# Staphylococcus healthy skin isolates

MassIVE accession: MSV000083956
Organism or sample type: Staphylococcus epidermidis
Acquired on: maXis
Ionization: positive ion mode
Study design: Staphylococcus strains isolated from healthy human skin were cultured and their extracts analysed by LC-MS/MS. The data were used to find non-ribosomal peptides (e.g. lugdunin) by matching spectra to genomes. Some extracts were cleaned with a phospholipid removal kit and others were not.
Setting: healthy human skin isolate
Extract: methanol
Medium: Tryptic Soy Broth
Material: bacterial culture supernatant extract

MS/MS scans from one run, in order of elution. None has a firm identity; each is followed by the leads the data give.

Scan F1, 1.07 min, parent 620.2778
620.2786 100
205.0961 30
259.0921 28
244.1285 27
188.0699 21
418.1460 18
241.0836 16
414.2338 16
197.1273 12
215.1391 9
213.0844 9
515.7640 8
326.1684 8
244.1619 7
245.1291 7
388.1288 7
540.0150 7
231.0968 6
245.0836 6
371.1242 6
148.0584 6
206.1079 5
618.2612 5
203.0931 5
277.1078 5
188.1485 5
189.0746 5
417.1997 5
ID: Ion C25H42N5O13+, likely [M+H]+ of C25H41N5O13; structure open. This scan alone may not settle the call. Confidence 0.91.

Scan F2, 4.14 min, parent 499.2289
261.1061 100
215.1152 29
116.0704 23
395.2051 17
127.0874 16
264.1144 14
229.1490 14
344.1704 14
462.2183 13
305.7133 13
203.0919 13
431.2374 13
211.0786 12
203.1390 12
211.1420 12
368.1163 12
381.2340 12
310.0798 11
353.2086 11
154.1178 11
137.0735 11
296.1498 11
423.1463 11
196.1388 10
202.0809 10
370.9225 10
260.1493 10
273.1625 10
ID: The ion is C26H36NaO8+. This ion alone may not settle the call. Some main peaks are unassigned, so the spectrum may be mixed.

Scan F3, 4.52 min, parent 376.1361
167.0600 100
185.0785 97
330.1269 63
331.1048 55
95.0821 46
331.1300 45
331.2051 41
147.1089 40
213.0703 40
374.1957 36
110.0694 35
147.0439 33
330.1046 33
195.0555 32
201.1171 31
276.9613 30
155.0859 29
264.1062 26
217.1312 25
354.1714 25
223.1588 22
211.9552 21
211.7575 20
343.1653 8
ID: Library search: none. Candidate ion formulas, none certain: C15H26N3O4S2+ (77% of fragment height).

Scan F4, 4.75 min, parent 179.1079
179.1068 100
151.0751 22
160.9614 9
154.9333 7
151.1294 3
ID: Best ion formula, uncertain: C11H15O2+. Confidence 0.54.
Chance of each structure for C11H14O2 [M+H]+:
34% Methyl eugenol, C=CCc1ccc(OC)c(OC)c1
66% other
